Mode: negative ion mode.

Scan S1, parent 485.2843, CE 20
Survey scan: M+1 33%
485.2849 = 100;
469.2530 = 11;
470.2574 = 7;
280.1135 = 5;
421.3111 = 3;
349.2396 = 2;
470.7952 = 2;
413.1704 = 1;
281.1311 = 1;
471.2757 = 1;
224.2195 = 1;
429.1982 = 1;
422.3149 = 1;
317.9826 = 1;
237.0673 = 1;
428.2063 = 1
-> [M-H]- of C29H43O4P; best candidate, uncertain: CC(C)(C)c1cc2c(c(C(C)(C)C)c1)OP(=O)(O)Oc1c(cc(C(C)(C)C)cc1C(C)(C)C)C2. This scan alone may not settle the call. Estimated probability 0.58. Retention time: 111 s.
Chance of each structure for C29H43O4P [M-H]-: CC(C)(C)c1cc2c(c(C(C)(C)C)c1)OP(=O)(O)Oc1c(cc(C(C)(C)C)cc1C(C)(C)C)C2 0.58; other 0.42

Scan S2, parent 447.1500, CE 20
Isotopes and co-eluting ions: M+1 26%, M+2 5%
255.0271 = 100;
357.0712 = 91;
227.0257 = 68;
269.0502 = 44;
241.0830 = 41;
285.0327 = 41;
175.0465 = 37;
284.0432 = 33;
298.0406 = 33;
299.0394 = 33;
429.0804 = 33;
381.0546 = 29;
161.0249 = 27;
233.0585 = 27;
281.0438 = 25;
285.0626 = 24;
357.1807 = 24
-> No confident formula. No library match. Retention time: 17 s.

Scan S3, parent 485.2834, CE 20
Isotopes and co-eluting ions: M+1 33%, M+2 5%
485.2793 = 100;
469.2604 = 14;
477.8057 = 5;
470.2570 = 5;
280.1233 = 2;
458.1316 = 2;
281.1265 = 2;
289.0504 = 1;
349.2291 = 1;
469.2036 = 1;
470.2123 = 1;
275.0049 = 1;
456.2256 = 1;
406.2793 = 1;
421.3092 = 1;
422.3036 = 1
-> Tentative composition C29H42O4P-. This scan alone may not settle the call. Retention time: 112 s.

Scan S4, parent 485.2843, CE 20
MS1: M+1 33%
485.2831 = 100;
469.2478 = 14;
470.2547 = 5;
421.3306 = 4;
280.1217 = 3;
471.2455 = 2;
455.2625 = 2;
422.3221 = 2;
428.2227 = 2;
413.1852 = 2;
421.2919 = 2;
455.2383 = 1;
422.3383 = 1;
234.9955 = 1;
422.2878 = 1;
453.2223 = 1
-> Tentative composition C29H42O4P-. This scan alone may not settle the call. Retention time: 111 s.

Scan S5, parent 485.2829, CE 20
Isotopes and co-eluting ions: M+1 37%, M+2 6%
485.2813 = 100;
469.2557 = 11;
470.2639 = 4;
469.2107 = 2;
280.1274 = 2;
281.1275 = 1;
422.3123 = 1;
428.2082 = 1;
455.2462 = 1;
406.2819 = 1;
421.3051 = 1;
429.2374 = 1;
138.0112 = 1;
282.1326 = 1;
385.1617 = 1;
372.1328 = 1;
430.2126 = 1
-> Tentative composition C29H42O4P-. This scan alone may not settle the call. Retention time: 109 s.

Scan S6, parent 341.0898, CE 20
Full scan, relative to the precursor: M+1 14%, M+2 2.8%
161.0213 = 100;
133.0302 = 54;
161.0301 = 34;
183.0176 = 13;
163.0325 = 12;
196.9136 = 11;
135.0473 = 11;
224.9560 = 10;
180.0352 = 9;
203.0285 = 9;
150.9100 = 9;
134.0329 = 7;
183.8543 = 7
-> Tentative composition C15H17O9-. This scan alone may not settle the call. Much of the strong signal is not assigned to this ion. Retention time: 27 s.

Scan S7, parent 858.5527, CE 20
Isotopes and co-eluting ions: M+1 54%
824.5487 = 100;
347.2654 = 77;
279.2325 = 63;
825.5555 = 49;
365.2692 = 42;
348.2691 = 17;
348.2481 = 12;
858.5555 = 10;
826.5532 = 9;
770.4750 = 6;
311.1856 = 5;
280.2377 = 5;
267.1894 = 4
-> Tentative composition C45H81NO12P-. This scan alone may not settle the call. Estimated probability 0.76. Retention time: 185 s.

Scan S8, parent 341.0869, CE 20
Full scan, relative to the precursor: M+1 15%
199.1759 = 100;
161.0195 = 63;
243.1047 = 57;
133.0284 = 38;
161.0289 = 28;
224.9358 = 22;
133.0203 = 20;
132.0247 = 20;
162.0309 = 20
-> Tentative composition C15H17O9-. This scan alone may not settle the call. Much of the strong signal is not assigned to this ion. Retention time: 26 s.

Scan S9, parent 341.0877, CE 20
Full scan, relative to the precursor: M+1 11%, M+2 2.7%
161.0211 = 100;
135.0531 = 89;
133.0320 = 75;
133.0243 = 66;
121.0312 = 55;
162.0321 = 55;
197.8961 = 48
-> Tentative composition C15H17O9-. This scan alone may not settle the call. Much of the strong signal is not assigned to this ion. Retention time: 24 s.

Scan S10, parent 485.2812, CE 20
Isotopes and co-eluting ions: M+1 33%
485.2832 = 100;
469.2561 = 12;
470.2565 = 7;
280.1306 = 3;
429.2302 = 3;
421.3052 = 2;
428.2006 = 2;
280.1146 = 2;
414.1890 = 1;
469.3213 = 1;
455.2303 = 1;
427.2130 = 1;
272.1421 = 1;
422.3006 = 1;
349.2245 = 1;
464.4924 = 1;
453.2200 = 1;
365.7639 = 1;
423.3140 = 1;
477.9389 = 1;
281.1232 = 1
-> Tentative composition C29H42O4P-. This scan alone may not settle the call. Retention time: 111 s.

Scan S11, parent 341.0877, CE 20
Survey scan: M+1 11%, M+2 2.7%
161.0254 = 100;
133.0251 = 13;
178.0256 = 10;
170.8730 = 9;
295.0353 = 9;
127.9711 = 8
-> Tentative composition C15H17O9-. This scan alone may not settle the call. Retention time: 25 s.

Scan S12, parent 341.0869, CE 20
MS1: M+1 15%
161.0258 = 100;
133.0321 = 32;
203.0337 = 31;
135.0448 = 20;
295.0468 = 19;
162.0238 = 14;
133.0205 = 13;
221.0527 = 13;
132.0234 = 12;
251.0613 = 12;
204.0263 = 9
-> Tentative composition C15H17O9-. This scan alone may not settle the call. Retention time: 26 s.

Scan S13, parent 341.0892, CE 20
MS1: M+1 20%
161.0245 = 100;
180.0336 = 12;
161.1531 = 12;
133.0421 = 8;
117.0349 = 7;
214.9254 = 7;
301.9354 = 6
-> Neutral losses: C6H12O6 to 161.0245. Tentative composition C15H17O9-. This scan alone may not settle the call. Estimated probability 0.74. Retention time: 28 s.

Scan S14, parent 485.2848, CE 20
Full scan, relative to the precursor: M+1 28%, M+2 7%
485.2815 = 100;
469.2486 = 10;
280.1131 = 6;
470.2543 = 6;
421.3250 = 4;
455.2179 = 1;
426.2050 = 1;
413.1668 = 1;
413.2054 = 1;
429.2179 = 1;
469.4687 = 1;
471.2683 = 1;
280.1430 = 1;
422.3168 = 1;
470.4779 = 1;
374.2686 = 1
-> Tentative composition C29H42O4P-. This scan alone may not settle the call. Retention time: 110 s.

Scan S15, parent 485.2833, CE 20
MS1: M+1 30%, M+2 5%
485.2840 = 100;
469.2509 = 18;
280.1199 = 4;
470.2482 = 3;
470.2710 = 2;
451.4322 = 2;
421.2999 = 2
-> [M-H]- of C29H43O4P; best candidate, uncertain: CC(C)(C)c1cc2c(c(C(C)(C)C)c1)OP(=O)(O)Oc1c(cc(C(C)(C)C)cc1C(C)(C)C)C2. This scan alone may not settle the call. Estimated probability 0.58. Retention time: 110 s.
Chance of each structure for C29H43O4P [M-H]-: CC(C)(C)c1cc2c(c(C(C)(C)C)c1)OP(=O)(O)Oc1c(cc(C(C)(C)C)cc1C(C)(C)C)C2 0.58; other 0.42

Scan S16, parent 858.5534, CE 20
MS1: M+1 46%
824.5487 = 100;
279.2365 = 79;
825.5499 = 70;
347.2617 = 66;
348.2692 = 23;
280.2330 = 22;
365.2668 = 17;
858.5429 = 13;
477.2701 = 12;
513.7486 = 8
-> Tentative composition C45H81NO12P-. This scan alone may not settle the call. Retention time: 184 s.

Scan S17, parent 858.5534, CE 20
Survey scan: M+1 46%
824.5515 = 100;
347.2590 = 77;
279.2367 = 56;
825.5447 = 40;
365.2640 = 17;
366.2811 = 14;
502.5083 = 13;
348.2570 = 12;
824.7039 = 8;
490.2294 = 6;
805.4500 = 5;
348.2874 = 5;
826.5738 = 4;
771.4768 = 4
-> Tentative composition C45H81NO12P-. This scan alone may not settle the call. Retention time: 185 s.

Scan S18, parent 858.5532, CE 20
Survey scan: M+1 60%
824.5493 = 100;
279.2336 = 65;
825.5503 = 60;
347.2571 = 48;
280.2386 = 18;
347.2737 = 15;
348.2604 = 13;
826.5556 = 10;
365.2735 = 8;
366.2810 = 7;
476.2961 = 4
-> Tentative composition C45H81NO12P-. This scan alone may not settle the call. Retention time: 186 s.

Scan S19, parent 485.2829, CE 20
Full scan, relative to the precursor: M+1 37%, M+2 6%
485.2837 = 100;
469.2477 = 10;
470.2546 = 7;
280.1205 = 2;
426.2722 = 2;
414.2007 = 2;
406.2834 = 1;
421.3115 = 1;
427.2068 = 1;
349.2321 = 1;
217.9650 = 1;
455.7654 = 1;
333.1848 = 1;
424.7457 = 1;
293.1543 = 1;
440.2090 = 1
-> Tentative composition C29H42O4P-. This scan alone may not settle the call. Retention time: 109 s.

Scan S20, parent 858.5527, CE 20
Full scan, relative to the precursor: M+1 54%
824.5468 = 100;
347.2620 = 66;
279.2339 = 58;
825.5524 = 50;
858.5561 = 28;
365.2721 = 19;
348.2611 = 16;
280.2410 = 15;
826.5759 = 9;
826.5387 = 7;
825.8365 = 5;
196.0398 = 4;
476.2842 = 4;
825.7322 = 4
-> Tentative composition C45H81NO12P-. This scan alone may not settle the call. Retention time: 185 s.

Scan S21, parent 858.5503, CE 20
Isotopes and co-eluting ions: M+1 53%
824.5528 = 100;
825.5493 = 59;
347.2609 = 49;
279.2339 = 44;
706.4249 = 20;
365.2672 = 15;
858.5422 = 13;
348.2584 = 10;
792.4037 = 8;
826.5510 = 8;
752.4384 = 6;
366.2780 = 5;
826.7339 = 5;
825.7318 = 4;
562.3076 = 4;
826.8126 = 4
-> Tentative composition C45H81NO12P-. This scan alone may not settle the call. Retention time: 186 s.

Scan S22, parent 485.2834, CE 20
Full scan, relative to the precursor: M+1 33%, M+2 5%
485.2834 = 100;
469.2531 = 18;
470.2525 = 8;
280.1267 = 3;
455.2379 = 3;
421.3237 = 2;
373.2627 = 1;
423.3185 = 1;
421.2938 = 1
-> Tentative composition C29H42O4P-. This scan alone may not settle the call. Estimated probability 0.72. Retention time: 112 s.
Chance of each structure for C29H43O4P [M-H]-: CC(C)(C)c1cc2c(c(C(C)(C)C)c1)OP(=O)(O)Oc1c(cc(C(C)(C)C)cc1C(C)(C)C)C2 0.34; other 0.66

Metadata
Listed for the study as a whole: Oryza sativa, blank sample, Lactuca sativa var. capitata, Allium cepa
Acquired on: Waters Xevo G2 Q-Tof
Sample metadata: growth med: soil (promix and vermiculite); tissue: leaf, stem; organism: Citrullus lanatus subsp. Vulgaris
Project: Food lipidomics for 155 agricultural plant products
